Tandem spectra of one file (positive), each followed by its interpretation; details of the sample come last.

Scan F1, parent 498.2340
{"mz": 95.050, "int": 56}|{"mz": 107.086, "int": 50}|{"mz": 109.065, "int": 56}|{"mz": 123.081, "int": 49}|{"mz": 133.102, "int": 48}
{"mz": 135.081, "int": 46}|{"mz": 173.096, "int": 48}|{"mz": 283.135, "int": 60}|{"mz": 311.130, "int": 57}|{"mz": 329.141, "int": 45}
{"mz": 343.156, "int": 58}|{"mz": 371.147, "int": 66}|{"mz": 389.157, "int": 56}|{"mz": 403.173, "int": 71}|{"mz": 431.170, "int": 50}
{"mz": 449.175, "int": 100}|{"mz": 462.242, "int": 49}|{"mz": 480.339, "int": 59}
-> Best ion formula, uncertain: C24H36NO10+. A better scan would help confirm this. Estimated probability 0.80. tR 519 s.
Assigned peaks: 431.170 C23H27O8+ (CH9NO2 lost) | 173.096 C12H13O+ | 135.081 C9H11O+ | 133.102 C10H13+ | 123.081 C8H11O+ | 109.065 C7H9O+ | 107.086 C8H11+ | 95.050 C6H7O+

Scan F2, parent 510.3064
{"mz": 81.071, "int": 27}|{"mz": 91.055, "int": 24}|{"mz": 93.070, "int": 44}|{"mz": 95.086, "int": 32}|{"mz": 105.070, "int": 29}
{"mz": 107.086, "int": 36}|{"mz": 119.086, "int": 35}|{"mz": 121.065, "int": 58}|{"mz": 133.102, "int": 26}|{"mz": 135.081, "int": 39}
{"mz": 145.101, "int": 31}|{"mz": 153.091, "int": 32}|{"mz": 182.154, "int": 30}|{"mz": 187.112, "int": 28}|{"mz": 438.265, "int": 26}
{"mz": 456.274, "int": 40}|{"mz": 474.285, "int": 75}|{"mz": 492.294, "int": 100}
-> C27H44NO8+; most likely C27H43NO8 as [M+H]+. No structure assigned. Estimated probability 0.72. tR 521 s.
Assigned peaks: 474.285 C27H40NO6+ (2 H2O lost) | 456.274 C24H40O8+• | 438.265 C27H36NO4+ (H8O4 lost) | 187.112 C13H15O+ | 182.154 C11H20NO+ | 153.091 C9H13O2+ | 135.081 C9H11O+ | 133.102 C10H13+ | 121.065 C8H9O+ | 119.086 C9H11+ | 107.086 C8H11+ | 105.070 C8H9+ | 95.086 C7H11+ | 93.070 C7H9+ | 91.055 C7H7+ | 81.071 C6H9+

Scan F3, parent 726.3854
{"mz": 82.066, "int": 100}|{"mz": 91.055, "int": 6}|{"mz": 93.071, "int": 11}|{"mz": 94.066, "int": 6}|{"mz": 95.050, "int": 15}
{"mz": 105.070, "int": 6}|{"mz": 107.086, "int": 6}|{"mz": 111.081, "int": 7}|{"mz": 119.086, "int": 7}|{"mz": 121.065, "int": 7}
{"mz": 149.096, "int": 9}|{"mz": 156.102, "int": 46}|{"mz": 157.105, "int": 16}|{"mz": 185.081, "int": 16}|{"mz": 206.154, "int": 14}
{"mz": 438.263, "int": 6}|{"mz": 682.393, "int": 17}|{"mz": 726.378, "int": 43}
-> Tentative formulas, best first: C40H56NO11+ (88% of fragment height); C41H60NO6S2+ (94% of fragment height). The first would be C40H55NO11 as [M+H]+. If C40H56NO11+: fragments: 206.154 C13H20NO+, 185.081 C9H13O4+, 156.102 C8H14NO2+, 149.096 C10H13O+, 121.065 C8H9O+, 119.086 C9H11+, 111.081 C7H11O+, 107.086 C8H11+, 105.070 C8H9+, 95.050 C6H7O+, 94.066 C6H8N+, 93.071 C7H9+, 91.055 C7H7+, 82.066 C5H8N+. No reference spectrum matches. tR 522 s.

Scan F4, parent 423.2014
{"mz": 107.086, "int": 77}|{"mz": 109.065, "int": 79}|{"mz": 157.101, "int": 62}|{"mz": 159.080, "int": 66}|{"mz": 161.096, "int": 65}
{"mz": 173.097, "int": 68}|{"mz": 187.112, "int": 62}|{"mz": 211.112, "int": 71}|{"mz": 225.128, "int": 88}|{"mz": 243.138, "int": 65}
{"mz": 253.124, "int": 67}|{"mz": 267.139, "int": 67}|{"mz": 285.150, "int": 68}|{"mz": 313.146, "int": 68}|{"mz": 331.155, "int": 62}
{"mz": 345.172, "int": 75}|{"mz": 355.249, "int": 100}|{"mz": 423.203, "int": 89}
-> C22H31O8+; most likely C22H30O8 as [M+H]+. No structure assigned. Estimated probability 0.94. tR 522 s.
Assigned peaks: 423.203 C22H31O8+ (precursor) | 345.172 C20H25O5+ (C2H6O3 lost) | 331.155 C19H23O5+ (C3H8O3 lost) | 313.146 C19H21O4+ (C3H10O4 lost) | 285.150 C18H21O3+ (C4H10O5 lost) | 225.128 C16H17O+ (C6H14O7 lost) | 211.112 C15H15O+ | 187.112 C13H15O+ | 173.097 C12H13O+ | 161.096 C11H13O+ | 159.080 C11H11O+ | 157.101 C12H13+ | 109.065 C7H9O+ | 107.086 C8H11+

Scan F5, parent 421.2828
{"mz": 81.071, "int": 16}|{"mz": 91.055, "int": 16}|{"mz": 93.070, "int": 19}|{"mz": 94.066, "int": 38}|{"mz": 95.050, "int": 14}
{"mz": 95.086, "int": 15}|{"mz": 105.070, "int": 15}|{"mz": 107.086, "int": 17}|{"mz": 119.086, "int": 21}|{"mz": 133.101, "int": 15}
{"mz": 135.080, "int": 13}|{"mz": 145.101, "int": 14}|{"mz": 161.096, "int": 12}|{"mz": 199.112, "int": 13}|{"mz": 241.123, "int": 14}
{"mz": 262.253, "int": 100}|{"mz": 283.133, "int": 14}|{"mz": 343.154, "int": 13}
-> Best ion formula, uncertain: C20H42N2O5P+. Estimated probability 0.70. tR 523 s.
Assigned peaks: 262.253 C18H32N+ (C2H10NO5P lost) | 199.112 C14H15O+ | 161.096 C11H13O+ | 135.080 C9H11O+ | 133.101 C10H13+ | 119.086 C9H11+ | 107.086 C8H11+ | 105.070 C8H9+ | 95.086 C7H11+ | 95.050 C6H7O+ | 94.066 C6H8N+ | 93.070 C7H9+ | 91.055 C7H7+ | 81.071 C6H9+

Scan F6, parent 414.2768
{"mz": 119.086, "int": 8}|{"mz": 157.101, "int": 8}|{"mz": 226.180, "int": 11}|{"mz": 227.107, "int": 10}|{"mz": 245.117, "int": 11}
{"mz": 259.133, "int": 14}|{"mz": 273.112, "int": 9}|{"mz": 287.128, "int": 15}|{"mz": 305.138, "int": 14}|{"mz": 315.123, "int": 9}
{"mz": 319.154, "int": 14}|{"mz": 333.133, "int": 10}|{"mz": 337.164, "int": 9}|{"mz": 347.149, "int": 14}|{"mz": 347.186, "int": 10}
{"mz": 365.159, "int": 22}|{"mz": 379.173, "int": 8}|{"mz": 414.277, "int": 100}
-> Small ions: 157.101 C12H13+, 119.086 C9H11+. No confident formula. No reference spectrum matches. tR 524 s.

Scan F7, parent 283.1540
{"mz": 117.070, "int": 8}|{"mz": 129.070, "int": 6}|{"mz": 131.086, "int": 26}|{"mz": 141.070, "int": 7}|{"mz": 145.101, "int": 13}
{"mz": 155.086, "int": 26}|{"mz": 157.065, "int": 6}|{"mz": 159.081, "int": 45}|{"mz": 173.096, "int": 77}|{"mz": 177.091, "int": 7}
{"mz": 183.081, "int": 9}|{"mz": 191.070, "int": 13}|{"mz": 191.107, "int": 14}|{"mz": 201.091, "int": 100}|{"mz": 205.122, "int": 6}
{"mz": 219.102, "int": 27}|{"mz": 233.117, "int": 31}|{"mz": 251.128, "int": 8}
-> C15H23O5+; most likely C15H22O5 as [M+H]+. No structure assigned. Estimated probability 0.89. tR 529 s.
Assigned peaks: 251.128 C14H19O4+ (CH4O lost) | 233.117 C14H17O3+ (CH6O2 lost) | 219.102 C13H15O3+ (C2H8O2 lost) | 205.122 C13H17O2+ (C2H6O3 lost) | 201.091 C13H13O2+ (C2H10O3 lost) | 191.107 C12H15O2+ (C3H8O3 lost) | 183.081 C13H11O+ (C2H12O4 lost) | 177.091 C11H13O2+ (C4H10O3 lost) | 173.096 C12H13O+ (C3H10O4 lost) | 155.086 C12H11+ (C3H12O5 lost) | 141.070 C11H9+ (C4H14O5 lost) | 131.086 C10H11+ (C5H12O5 lost) | 129.070 C10H9+ (C5H14O5 lost) | 117.070 C9H9+ (C6H14O5 lost)

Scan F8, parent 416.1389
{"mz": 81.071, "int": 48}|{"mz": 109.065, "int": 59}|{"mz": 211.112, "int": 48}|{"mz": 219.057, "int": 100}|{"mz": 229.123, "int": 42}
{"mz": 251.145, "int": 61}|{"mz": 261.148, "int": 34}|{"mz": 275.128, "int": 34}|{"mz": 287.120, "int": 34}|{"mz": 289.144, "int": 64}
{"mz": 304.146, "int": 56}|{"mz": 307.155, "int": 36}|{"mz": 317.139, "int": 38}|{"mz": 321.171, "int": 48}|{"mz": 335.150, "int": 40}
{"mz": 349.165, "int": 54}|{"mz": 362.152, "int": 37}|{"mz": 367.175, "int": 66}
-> Probably not a sample metabolite as such: calcium adduct ion, CaC17H29N2O5Cl+. Estimated probability 0.56. tR 530 s.

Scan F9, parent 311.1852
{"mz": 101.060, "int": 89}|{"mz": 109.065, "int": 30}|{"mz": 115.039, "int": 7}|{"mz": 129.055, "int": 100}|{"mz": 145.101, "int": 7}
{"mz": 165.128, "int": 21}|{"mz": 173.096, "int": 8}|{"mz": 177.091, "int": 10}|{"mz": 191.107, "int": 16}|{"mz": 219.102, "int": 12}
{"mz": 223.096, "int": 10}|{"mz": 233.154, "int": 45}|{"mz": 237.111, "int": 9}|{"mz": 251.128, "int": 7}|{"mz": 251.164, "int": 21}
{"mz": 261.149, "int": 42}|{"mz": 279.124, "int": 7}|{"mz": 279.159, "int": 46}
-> C17H27O5+; most likely C17H26O5 as [M+H]+. No structure assigned. Estimated probability 0.81. tR 533 s.
Assigned peaks: 261.149 C16H21O3+ (CH6O2 lost) | 251.164 C15H23O3+ (C2H4O2 lost) | 251.128 C14H19O4+ (C3H8O lost) | 233.154 C15H21O2+ (C2H6O3 lost) | 191.107 C12H15O2+ (C5H12O3 lost) | 177.091 C11H13O2+ (C6H14O3 lost) | 165.128 C11H17O+ (C6H10O4 lost) | 129.055 C6H9O3+ (C11H18O2 lost) | 115.039 C5H7O3+ (C12H20O2 lost) | 109.065 C7H9O+ | 101.060 C5H9O2+

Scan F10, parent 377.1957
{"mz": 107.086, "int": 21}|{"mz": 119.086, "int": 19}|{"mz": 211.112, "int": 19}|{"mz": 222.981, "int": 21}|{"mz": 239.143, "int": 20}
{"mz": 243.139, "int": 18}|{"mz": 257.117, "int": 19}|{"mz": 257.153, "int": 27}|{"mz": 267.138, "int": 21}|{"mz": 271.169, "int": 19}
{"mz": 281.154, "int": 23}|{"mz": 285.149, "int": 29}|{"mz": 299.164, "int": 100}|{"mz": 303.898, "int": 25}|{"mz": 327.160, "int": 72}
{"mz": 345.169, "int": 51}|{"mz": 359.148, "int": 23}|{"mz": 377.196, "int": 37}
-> C21H29O6+; most likely C21H28O6 as [M+H]+. No structure assigned. Likely class: Prenol lipids. Estimated probability 0.87. tR 534 s.
Assigned peaks: 377.196 C21H29O6+ (precursor) | 327.160 C20H23O4+ (CH6O2 lost) | 285.149 C18H21O3+ (C3H8O3 lost) | 281.154 C19H21O2+ (C2H8O4 lost) | 267.138 C18H19O2+ (C3H10O4 lost) | 243.139 C16H19O2+ (C5H10O4 lost) | 239.143 C17H19O+ (C4H10O5 lost) | 211.112 C15H15O+ (C6H14O5 lost) | 119.086 C9H11+ | 107.086 C8H11+

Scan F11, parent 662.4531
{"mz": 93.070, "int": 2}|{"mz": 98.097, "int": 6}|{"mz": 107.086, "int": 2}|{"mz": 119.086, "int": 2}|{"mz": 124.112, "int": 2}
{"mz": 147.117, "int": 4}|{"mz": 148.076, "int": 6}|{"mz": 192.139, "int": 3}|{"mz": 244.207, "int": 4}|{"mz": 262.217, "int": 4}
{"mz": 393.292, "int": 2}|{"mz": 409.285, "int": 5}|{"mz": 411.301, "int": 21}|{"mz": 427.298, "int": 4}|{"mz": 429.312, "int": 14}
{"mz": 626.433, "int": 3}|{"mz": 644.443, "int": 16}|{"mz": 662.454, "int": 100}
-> Best ion formula, uncertain: C40H60N3O5+. Estimated probability 0.81. tR 535 s.
Assigned peaks: 662.454 C40H60N3O5+ (precursor) | 644.443 C40H58N3O4+ (H2O lost) | 626.433 C40H56N3O3+ (2 H2O lost) | 429.312 C26H41N2O3+ | 427.298 C26H39N2O3+ | 411.301 C26H39N2O2+ | 409.285 C26H37N2O2+ | 393.292 C26H37N2O+ | 262.217 C17H28NO+ | 244.207 C17H26N+ | 192.139 C12H18NO+ | 148.076 C9H10NO+ | 147.117 C11H15+ | 124.112 C8H14N+ | 119.086 C9H11+ | 107.086 C8H11+ | 98.097 C6H12N+ | 93.070 C7H9+

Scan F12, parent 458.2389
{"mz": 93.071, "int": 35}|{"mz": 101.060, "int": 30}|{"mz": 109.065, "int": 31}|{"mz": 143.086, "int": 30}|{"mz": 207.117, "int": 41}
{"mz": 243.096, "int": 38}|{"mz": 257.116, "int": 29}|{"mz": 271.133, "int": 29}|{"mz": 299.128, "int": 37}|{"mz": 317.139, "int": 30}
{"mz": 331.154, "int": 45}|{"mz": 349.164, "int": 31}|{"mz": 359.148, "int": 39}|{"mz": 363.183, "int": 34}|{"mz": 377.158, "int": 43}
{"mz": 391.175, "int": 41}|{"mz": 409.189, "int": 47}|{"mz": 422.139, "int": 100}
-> The ion is C22H36NO9+. Estimated probability 0.98. tR 537 s.
Assigned peaks: 331.154 C19H23O5+ (C3H13NO4 lost) | 207.117 C16H15+ | 143.086 C11H11+ | 109.065 C7H9O+ | 101.060 C5H9O2+ | 93.071 C7H9+

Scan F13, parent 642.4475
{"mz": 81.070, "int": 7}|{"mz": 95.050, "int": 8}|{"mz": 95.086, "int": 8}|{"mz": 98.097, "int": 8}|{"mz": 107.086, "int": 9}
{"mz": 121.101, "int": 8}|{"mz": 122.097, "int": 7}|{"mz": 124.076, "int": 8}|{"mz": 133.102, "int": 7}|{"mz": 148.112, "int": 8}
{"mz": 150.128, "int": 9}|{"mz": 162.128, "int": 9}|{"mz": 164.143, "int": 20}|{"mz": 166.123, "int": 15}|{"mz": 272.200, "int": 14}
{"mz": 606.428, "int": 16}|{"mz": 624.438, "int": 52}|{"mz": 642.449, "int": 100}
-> Best ion formula, uncertain: C37H60N3O6+. Estimated probability 0.54. tR 540 s.
Assigned peaks: 642.449 C37H60N3O6+ (precursor) | 624.438 C37H58N3O5+ (H2O lost) | 606.428 C37H56N3O4+ (2 H2O lost) | 166.123 C10H16NO+ | 164.143 C11H18N+ | 162.128 C11H16N+ | 150.128 C10H16N+ | 148.112 C10H14N+ | 133.102 C10H13+ | 124.076 C7H10NO+ | 122.097 C8H12N+ | 121.101 C9H13+ | 107.086 C8H11+ | 98.097 C6H12N+ | 95.086 C7H11+ | 95.050 C6H7O+ | 81.070 C6H9+

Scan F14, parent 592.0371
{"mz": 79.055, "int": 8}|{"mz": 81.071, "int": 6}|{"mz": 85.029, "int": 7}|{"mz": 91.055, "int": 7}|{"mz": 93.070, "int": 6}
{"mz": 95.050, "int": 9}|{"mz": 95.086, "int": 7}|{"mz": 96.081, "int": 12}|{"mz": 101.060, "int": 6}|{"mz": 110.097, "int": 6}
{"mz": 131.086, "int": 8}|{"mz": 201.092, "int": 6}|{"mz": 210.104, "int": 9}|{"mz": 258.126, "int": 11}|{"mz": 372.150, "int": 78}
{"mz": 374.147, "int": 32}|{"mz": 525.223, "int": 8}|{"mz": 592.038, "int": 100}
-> Small ions: 131.086 C10H11+, 110.097 C7H12N+, 101.060 C5H9O2+, 96.081 C6H10N+, 95.086 C7H11+, 95.050 C6H7O+, 93.070 C7H9+, 91.055 C7H7+, 85.029 C4H5O2+, 81.071 C6H9+, 79.055 C6H7+. No confident formula. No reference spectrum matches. tR 543 s.

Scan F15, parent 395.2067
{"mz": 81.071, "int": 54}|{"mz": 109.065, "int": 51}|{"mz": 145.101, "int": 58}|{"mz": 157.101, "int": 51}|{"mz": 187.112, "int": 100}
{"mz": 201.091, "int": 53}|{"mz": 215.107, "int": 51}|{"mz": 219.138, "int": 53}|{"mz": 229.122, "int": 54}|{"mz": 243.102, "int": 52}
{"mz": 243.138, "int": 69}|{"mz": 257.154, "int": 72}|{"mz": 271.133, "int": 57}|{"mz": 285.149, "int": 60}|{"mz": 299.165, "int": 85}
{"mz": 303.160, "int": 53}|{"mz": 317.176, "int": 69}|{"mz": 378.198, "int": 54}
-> C21H31O7+; most likely C21H30O7 as [M+H]+. No structure assigned. Estimated probability 0.87. tR 545 s.
Assigned peaks: 317.176 C19H25O4+ (C2H6O3 lost) | 303.160 C18H23O4+ (C3H8O3 lost) | 299.165 C19H23O3+ (C2H8O4 lost) | 285.149 C18H21O3+ (C3H10O4 lost) | 257.154 C17H21O2+ (C4H10O5 lost) | 219.138 C14H19O2+ (C7H12O5 lost) | 215.107 C14H15O2+ (C7H16O5 lost) | 201.091 C13H13O2+ (C8H18O5 lost) | 187.112 C13H15O+ | 157.101 C12H13+ | 109.065 C7H9O+ | 81.071 C6H9+

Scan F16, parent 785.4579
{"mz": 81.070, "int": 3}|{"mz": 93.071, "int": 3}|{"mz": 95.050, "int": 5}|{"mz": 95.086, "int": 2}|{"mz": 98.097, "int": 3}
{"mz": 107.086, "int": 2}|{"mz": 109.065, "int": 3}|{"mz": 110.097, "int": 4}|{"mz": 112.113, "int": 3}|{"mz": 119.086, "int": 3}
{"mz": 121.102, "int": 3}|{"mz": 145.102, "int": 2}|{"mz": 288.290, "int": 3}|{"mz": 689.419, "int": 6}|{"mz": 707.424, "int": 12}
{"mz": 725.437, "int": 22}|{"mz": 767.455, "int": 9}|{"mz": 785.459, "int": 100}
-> Neutral losses: C2H4O2 to 725.437. Small ions: 121.102 C9H13+, 119.086 C9H11+, 112.113 C7H14N+, 110.097 C7H12N+, 109.065 C7H9O+, 107.086 C8H11+, 98.097 C6H12N+, 95.086 C7H11+, 95.050 C6H7O+, 93.071 C7H9+, 81.070 C6H9+. No confident formula. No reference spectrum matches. tR 547 s.

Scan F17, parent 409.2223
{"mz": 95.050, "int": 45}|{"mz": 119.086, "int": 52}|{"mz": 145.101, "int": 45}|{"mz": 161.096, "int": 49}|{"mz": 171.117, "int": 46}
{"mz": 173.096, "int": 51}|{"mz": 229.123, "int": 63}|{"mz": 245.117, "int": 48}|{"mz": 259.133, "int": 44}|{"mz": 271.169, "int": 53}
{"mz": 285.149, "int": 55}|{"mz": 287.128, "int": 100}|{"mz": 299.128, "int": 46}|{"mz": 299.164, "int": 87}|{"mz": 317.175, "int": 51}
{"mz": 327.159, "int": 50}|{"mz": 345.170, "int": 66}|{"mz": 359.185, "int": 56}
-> C22H33O7+; most likely C22H32O7 as [M+H]+. No structure assigned. Estimated probability 0.87. tR 550 s.
Assigned peaks: 359.185 C21H27O5+ (CH6O2 lost) | 345.170 C20H25O5+ (C2H8O2 lost) | 327.159 C20H23O4+ (C2H10O3 lost) | 317.175 C19H25O4+ (C3H8O3 lost) | 299.164 C19H23O3+ (C3H10O4 lost) | 271.169 C18H23O2+ (C4H10O5 lost) | 259.133 C16H19O3+ (C6H14O4 lost) | 245.117 C15H17O3+ (C7H16O4 lost) | 229.123 C15H17O2+ (C7H16O5 lost) | 173.096 C12H13O+ | 171.117 C13H15+ | 161.096 C11H13O+ | 119.086 C9H11+ | 95.050 C6H7O+

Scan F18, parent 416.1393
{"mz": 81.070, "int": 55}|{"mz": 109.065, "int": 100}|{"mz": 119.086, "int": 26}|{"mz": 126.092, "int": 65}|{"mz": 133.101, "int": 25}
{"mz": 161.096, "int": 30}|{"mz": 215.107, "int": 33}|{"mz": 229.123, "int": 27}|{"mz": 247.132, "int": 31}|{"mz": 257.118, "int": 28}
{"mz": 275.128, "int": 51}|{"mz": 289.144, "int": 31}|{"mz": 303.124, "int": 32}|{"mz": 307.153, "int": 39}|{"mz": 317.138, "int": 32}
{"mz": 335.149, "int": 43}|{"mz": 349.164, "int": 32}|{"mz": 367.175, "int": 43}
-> Small ions: 133.101 C10H13+, 126.092 C7H12NO+, 119.086 C9H11+, 109.065 C7H9O+, 81.070 C6H9+. No confident formula. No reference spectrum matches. tR 551 s.

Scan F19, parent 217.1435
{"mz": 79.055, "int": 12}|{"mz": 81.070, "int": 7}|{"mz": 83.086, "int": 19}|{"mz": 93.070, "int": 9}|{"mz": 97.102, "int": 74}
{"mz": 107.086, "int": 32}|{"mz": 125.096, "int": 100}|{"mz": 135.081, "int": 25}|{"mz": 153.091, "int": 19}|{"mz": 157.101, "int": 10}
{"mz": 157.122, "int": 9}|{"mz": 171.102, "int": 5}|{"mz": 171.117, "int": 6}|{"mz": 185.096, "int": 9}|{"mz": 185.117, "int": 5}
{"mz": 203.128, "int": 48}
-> [M+H]+ of C11H20O4, probably Dimethyl azelate, COC(=O)CCCCCCCC(=O)OC. Likely class: Fatty Acyls. Estimated probability 0.71. tR 554 s.
Assigned peaks: 203.128 C10H19O4+ (CH2 lost) | 185.117 C10H17O3+ (CH4O lost) | 171.102 C9H15O3+ (C2H6O lost) | 157.122 C9H17O2+ (piece *CCCCCCCC(=O)OC) | 153.091 C9H13O2+ (C2H8O2 lost) | 135.081 C9H11O+ (C2H10O3 lost) | 125.096 C8H13O+ (C3H8O3 lost) | 107.086 C8H11+ (C3H10O4 lost) | 97.102 C7H13+ (C4H8O4 lost) | 93.070 C7H9+ (C4H12O4 lost) | 83.086 C6H11+ (C5H10O4 lost) | 81.070 C6H9+ (C5H12O4 lost) | 79.055 C6H7+ (C5H14O4 lost)
Candidates for C11H20O4 [M+H]+, with the chance of each: Dimethyl azelate, COC(=O)CCCCCCCC(=O)OC 0.71 | 10-Methoxy-10-oxodecanoic acid, COC(=O)CCCCCCCCC(=O)O 0.04 | none of these 0.25

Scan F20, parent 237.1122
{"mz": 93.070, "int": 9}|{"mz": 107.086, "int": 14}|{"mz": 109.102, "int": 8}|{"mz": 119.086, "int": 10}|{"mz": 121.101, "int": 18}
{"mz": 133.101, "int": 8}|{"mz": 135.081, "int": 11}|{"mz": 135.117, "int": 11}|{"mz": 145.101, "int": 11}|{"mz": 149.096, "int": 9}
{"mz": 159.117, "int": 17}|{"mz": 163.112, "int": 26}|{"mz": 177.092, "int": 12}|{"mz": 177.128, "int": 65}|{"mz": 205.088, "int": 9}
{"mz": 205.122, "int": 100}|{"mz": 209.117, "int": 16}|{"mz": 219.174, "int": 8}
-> The ion is C13H17O4+. Estimated probability 0.99. tR 554 s.
Assigned peaks: 209.117 C12H17O3+ (CO lost) | 177.092 C11H13O2+ (C2H4O2 lost) | 163.112 C11H15O+ (C2H2O3 lost) | 159.117 C12H15+ (CH2O4 lost) | 149.096 C10H13O+ (C3H4O3 lost) | 135.117 C10H15+ (C3H2O4 lost) | 135.081 C9H11O+ (C4H6O3 lost) | 133.101 C10H13+ (C3H4O4 lost) | 121.101 C9H13+ (C4H4O4 lost) | 119.086 C9H11+ (C4H6O4 lost) | 109.102 C8H13+ (C5H4O4 lost) | 107.086 C8H11+ (C5H6O4 lost) | 93.070 C7H9+ (C6H8O4 lost)

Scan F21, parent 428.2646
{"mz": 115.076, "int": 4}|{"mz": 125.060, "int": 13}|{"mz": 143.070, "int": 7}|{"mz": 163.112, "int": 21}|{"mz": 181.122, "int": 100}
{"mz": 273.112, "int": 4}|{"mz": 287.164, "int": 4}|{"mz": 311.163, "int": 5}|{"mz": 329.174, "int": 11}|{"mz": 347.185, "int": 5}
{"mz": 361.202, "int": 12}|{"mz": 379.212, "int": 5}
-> C22H38NO7+; most likely C22H34O7 as [M+NH4]+. No structure assigned. Estimated probability 0.88. tR 555 s.
Assigned peaks: 379.212 C21H31O6+ (CH7NO lost) | 361.202 C21H29O5+ (CH9NO2 lost) | 181.122 C11H17O2+ | 163.112 C11H15O+ | 143.070 C7H11O3+ | 125.060 C7H9O2+ | 115.076 C6H11O2+

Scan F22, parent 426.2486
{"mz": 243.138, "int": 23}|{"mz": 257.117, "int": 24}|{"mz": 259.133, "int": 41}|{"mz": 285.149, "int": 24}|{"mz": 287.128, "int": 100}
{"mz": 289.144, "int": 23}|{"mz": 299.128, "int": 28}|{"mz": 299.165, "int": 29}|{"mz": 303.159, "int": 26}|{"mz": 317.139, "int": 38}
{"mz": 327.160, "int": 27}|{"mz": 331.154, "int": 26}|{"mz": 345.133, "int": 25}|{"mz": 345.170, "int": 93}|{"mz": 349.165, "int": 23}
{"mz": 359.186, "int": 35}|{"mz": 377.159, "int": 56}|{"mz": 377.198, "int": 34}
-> C22H36NO7+; most likely C22H32O7 as [M+NH4]+. No structure assigned. Estimated probability 0.92. tR 556 s.
Assigned peaks: 377.198 C21H29O6+ (CH7NO lost) | 359.186 C21H27O5+ (CH9NO2 lost) | 349.165 C19H25O6+ (C3H11NO lost) | 345.170 C20H25O5+ (C2H11NO2 lost) | 331.154 C19H23O5+ (C3H13NO2 lost) | 327.160 C20H23O4+ (C2H13NO3 lost) | 299.165 C19H23O3+ (C3H13NO4 lost)

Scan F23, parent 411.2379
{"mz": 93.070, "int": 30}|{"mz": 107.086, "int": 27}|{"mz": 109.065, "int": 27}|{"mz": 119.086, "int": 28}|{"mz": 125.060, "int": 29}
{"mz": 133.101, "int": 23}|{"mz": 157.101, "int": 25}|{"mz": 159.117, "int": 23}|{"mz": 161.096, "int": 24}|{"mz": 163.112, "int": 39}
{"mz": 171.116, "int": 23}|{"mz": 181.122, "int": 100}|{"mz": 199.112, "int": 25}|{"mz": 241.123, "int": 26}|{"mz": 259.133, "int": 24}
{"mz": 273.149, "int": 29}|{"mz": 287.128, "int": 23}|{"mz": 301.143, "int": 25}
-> C22H35O7+; most likely C22H34O7 as [M+H]+. No structure assigned. Estimated probability 0.82. tR 556 s.
Assigned peaks: 199.112 C14H15O+ | 181.122 C11H17O2+ | 171.116 C13H15+ | 163.112 C11H15O+ | 161.096 C11H13O+ | 159.117 C12H15+ | 157.101 C12H13+ | 133.101 C10H13+ | 125.060 C7H9O2+ | 119.086 C9H11+ | 109.065 C7H9O+ | 107.086 C8H11+ | 93.070 C7H9+

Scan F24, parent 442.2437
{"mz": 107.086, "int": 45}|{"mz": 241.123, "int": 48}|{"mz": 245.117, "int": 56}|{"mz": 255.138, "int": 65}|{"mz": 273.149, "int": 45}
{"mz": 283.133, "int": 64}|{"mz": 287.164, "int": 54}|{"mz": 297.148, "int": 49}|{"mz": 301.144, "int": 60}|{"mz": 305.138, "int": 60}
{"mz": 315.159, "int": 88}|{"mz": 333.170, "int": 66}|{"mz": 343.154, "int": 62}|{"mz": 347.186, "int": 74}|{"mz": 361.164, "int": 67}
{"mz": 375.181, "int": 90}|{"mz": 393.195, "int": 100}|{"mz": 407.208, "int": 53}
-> C22H36NO8+; most likely C22H32O8 as [M+NH4]+. No structure assigned. Estimated probability 0.96. tR 558 s.
Assigned peaks: 407.208 C22H31O7+ (H2O + NH3 lost) | 375.181 C21H27O6+ (CH9NO2 lost) | 347.186 C20H27O5+ (C2H9NO3 lost) | 343.154 C20H23O5+ (C2H13NO3 lost) | 333.170 C19H25O5+ (C3H11NO3 lost) | 315.159 C19H23O4+ (C3H13NO4 lost) | 297.148 C19H21O3+ (C3H15NO5 lost) | 241.123 C16H17O2+ | 107.086 C8H11+

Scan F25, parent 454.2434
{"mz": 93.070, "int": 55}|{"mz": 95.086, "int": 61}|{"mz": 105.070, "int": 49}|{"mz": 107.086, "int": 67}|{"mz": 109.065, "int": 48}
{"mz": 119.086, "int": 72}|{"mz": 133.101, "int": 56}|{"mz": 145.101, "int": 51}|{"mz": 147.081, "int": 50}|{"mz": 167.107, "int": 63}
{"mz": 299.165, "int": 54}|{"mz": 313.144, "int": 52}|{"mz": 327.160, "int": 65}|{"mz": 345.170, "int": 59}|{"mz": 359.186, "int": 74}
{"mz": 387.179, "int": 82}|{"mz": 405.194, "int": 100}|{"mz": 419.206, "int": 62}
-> C23H36NO8+; most likely C23H32O8 as [M+NH4]+. No structure assigned. Estimated probability 0.94. tR 558 s.
Assigned peaks: 359.186 C21H27O5+ (C2H9NO3 lost) | 345.170 C20H25O5+ (C3H11NO3 lost) | 327.160 C20H23O4+ (C3H13NO4 lost) | 167.107 C10H15O2+ | 147.081 C10H11O+ | 133.101 C10H13+ | 119.086 C9H11+ | 109.065 C7H9O+ | 107.086 C8H11+ | 105.070 C8H9+ | 95.086 C7H11+ | 93.070 C7H9+

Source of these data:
Source given for the study: environmental samples
Acquired on: Q Exactive
Preparation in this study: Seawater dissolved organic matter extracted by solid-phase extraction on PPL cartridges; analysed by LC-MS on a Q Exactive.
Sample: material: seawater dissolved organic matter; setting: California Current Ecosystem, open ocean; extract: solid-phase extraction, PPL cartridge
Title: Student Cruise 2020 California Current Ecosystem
